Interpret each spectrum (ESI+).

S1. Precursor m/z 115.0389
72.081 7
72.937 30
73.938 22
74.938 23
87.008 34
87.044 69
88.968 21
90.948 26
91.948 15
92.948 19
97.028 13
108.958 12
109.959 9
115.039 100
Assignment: C5H7O3+; most likely C5H6O3 as [M+H]+. No structure assigned. RT = 0.6 min

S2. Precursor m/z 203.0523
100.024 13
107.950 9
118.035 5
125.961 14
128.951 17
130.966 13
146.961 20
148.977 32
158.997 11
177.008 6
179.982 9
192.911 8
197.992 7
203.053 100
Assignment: Tentative composition C6H12NaO6+. This ion alone may not settle the call. Some main peaks are unassigned, so the spectrum may be mixed. RT = 0.6 min

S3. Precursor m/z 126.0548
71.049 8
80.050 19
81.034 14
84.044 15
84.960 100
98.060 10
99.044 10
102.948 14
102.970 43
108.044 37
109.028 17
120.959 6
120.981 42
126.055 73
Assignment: C6H8NO2+; most likely C6H7NO2 as [M+H]+. No structure assigned. RT = 0.6 min

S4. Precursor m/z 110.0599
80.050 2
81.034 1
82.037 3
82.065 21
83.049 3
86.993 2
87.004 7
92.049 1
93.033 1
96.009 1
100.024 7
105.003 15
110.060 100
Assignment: The ion is C6H8NO+. RT = 0.6 min

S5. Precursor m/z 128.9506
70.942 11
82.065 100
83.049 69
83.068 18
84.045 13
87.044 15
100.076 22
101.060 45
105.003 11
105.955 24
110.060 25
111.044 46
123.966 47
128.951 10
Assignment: No confident match or formula. RT = 0.6 min

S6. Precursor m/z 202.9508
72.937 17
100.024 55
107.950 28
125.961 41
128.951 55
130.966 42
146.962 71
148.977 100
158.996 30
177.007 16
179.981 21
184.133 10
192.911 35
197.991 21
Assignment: Likely inorganic or metal-containing ion. RT = 0.6 min

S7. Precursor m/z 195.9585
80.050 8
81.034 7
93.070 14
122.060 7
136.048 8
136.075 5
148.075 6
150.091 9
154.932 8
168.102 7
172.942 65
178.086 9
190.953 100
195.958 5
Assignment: Unknown. RT = 0.6 min

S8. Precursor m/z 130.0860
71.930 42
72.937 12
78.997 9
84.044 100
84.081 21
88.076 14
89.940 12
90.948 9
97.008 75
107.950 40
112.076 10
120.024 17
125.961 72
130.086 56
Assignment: C6H12NO2+; most likely C6H11NO2 as [M+H]+. No structure assigned. Some main peaks are unassigned, so the spectrum may be mixed. RT = 0.7 min

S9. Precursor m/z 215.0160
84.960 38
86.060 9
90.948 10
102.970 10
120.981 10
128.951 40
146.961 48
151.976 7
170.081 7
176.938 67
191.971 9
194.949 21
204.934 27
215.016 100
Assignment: Likely inorganic or metal-containing ion. RT = 0.7 min

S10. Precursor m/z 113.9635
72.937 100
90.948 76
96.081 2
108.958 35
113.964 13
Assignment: Reads as iron adduct ion (FeC2H4NO+). RT = 0.7 min

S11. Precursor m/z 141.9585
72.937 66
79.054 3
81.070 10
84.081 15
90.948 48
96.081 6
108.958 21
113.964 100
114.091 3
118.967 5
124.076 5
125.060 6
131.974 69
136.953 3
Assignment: Likely inorganic or metal-containing ion. RT = 0.7 min

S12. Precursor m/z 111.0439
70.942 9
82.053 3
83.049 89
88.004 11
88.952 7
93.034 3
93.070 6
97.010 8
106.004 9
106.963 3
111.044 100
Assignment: C6H7O2+; most likely C6H6O2 as [M+H]+. No structure assigned. RT = 0.7 min.
Structure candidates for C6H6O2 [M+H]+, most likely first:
- Hydroquinone, Oc1ccc(O)cc1 0.09
- Resorcinol, Oc1cccc(O)c1 0.06
- Catechol, Oc1ccccc1O 0.06
- 5-Methylfurfural, Cc1ccc(C=O)o1 0.04
- none of these 0.75
Peak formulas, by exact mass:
- 83.049: C5H7O+ loss of CO
- 111.044: C6H7O2+ (precursor)

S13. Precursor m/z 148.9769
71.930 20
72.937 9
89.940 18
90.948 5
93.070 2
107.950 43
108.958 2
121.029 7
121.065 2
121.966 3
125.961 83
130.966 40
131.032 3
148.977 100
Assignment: Reads as iron adduct ion (FeC2H7NO3+). RT = 0.8 min

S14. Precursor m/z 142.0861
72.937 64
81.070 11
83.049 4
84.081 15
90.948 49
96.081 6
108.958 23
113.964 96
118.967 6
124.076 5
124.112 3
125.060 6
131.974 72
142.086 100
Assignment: Tentative composition C7H12NO2+. Some main peaks are unassigned, so the spectrum may be mixed. RT = 0.8 min

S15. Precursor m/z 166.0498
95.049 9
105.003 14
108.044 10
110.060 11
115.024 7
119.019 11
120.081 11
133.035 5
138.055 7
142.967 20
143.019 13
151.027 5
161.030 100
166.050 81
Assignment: C8H8NO3+; most likely C8H7NO3 as [M+H]+. No structure assigned. Some main peaks are unassigned, so the spectrum may be mixed. RT = 0.8 min

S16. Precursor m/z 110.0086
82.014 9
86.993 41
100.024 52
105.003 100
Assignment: Reads as magnesium adduct ion (MgC3H4NO2+). RT = 0.8 min

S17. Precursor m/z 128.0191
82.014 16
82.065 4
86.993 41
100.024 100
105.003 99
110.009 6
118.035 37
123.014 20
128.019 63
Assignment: Reads as magnesium adduct ion (MgC3H6NO3+). RT = 0.8 min

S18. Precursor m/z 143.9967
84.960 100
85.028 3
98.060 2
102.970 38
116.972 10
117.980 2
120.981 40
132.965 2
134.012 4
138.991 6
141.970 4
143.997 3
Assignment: Likely inorganic or metal-containing ion. RT = 0.8 min

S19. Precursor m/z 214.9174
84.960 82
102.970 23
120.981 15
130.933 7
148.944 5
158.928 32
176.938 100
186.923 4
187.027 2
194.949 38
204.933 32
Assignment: Likely inorganic or metal-containing ion. RT = 0.8 min

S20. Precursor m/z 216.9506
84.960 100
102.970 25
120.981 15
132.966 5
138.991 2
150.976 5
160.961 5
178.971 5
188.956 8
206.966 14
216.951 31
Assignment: Likely inorganic or metal-containing ion. RT = 0.8 min

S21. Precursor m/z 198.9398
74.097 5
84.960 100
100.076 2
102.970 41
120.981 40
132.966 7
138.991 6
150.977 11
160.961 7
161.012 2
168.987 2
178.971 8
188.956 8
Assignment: Likely inorganic or metal-containing ion. RT = 0.8 min

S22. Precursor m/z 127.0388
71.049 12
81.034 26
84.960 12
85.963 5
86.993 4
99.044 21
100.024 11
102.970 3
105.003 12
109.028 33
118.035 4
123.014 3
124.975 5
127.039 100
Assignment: The ion is C6H7O3+. This scan alone may not settle the call. RT = 0.8 min.
Peak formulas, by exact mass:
- 71.049: C4H7O+ loss of C2O2
- 81.034: C5H5O+ loss of CH2O2
- 99.044: C5H7O2+ loss of CO
- 109.028: C6H5O2+ loss of H2O
- 127.039: C6H7O3+ (precursor)

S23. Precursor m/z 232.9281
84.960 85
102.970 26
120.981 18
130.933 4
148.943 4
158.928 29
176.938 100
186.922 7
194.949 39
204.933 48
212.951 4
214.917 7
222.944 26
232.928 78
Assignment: Likely inorganic or metal-containing ion. RT = 0.8 min

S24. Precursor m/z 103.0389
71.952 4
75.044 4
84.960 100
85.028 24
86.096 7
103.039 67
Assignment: C4H7O3+; most likely C4H6O3 as [M+H]+. No structure assigned. RT = 0.8 min

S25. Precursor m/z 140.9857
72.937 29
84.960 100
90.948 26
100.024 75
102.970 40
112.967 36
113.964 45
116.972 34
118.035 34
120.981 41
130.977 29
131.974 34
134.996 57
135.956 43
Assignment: Likely inorganic or metal-containing ion. RT = 0.9 min

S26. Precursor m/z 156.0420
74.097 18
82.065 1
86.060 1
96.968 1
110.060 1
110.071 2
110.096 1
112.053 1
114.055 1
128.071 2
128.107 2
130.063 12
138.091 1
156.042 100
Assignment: Tentative composition C5H11KNO2+. This ion alone may not settle the call. RT = 0.9 min

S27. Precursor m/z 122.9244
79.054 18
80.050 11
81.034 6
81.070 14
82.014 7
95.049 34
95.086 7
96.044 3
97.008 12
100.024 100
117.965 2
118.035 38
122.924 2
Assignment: No confident match or formula. RT = 0.9 min

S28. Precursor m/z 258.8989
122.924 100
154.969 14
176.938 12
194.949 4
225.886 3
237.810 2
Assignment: Likely inorganic or metal-containing ion. RT = 0.9 min

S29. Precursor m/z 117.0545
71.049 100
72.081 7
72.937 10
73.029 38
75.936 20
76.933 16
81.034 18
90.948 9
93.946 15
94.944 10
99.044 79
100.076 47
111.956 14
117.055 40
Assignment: C5H9O3+; most likely C5H8O3 as [M+H]+. No structure assigned. RT = 0.9 min.
Peak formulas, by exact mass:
- 71.049: C4H7O+ loss of CH2O2
- 73.029: C3H5O2+ loss of C2H4O
- 81.034: C5H5O+ loss of 2 H2O
- 99.044: C5H7O2+ loss of H2O
- 117.055: C5H9O3+ (precursor)

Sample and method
Acquired on: Q Exactive
Method: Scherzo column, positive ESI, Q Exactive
Run type: blank
Study: Tomato Endophyte Positive Mode
Repository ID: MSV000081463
